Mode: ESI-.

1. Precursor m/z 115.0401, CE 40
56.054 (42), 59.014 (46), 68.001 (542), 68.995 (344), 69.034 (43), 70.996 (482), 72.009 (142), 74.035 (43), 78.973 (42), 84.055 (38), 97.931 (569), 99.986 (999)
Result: Composition C5H7O3-; not identified further.

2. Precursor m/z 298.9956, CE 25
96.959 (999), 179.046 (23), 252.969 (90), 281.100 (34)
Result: Reads as inorganic or metal-containing ion. (p = 0.80).

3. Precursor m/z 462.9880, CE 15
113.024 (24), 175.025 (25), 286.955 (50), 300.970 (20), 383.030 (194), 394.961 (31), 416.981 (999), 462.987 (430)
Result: Reads as inorganic or metal-containing ion. (p = 0.80).

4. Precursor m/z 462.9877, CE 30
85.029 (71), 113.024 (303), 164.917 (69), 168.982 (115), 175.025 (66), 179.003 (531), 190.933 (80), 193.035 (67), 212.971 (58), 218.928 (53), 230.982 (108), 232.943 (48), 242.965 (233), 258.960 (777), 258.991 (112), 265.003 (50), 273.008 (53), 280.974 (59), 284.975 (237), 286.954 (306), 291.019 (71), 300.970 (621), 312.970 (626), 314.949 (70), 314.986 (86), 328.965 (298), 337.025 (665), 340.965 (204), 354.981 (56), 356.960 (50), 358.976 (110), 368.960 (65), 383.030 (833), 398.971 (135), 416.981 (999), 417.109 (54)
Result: Reads as inorganic or metal-containing ion. This scan alone may not settle the call. (p = 0.78).

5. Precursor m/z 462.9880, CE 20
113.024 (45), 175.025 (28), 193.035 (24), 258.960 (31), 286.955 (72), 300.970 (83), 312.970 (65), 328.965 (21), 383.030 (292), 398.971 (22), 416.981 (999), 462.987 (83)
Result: Reads as inorganic or metal-containing ion. (p = 0.80).

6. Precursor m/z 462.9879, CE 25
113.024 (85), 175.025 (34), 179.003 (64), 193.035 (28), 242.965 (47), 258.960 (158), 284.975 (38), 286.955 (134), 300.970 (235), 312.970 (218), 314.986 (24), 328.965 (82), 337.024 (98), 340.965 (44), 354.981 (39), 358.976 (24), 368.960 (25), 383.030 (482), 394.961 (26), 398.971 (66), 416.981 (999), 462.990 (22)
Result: Reads as inorganic or metal-containing ion. (p = 0.80).

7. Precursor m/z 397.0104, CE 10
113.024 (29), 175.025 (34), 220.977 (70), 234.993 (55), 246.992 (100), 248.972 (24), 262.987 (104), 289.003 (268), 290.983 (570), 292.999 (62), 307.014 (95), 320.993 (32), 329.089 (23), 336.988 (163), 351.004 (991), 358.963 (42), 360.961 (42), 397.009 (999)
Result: Mass differences fit CH2O2 to 351.004, C2H4O2 to 336.988. Formula candidates: C15H10ClN2O9- (score 0.14, explains 92%); C12H13O13S- (score 0.11, explains 88%).

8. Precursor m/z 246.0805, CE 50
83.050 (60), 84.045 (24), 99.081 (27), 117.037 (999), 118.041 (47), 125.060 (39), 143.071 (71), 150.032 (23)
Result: Mass differences fit C5H7NO3 to 117.037. Formula candidates: C10H16NO4S- (score 0.82, explains 85%). Top candidate: [M-H]- of C10H17NO4S. Assuming C10H16NO4S-: fragment formulas: 143.071 C7H11O3-, 117.037 C5H9OS-, 83.050 C5H7O-.

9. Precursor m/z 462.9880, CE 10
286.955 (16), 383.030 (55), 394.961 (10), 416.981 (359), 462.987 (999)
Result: Reads as inorganic or metal-containing ion. (p = 0.80).

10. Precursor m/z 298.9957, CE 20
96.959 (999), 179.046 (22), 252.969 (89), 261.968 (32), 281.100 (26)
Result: Reads as inorganic or metal-containing ion. (p = 0.80).

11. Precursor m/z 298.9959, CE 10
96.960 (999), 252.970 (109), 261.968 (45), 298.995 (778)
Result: Reads as inorganic or metal-containing ion. (p = 0.80).

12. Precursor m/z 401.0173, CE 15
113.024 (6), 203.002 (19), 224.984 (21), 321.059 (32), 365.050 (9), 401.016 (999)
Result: Mass differences fit SO3 to 321.059, C6H8O6 to 224.984. By mass alone: 113.024 C5H5O3-. Possible markers: 113.024 (hexuronic acid or hexose fragment). Formula candidates: C10H15N2O11P2- (score 0.25, explains 85%).

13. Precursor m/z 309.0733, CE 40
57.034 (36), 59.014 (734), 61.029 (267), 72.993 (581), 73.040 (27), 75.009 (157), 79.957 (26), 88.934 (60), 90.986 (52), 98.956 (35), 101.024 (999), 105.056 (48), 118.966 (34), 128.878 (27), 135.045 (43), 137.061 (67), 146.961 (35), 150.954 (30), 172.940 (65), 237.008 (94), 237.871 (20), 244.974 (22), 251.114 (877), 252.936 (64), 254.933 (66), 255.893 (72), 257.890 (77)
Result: By mass alone: 101.024 C4H5O3-, 75.009 C2H3O3-, 72.993 C2HO3-, 61.029 C2H5O2-, 59.014 C2H3O2-.

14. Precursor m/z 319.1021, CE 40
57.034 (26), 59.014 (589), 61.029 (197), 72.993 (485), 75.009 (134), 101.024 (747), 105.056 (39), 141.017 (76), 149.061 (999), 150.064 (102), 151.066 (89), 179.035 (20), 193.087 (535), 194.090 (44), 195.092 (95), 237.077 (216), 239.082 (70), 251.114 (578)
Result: By mass alone: 101.024 C4H5O3-, 75.009 C2H3O3-, 72.993 C2HO3-, 61.029 C2H5O2-, 59.014 C2H3O2-.

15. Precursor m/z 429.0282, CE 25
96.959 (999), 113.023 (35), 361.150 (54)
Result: Reads as inorganic or metal-containing ion. (p = 0.80).

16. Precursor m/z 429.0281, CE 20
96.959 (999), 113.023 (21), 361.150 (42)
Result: Reads as inorganic or metal-containing ion. (p = 0.80).

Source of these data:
Species named by the depositors: Homo sapiens
Data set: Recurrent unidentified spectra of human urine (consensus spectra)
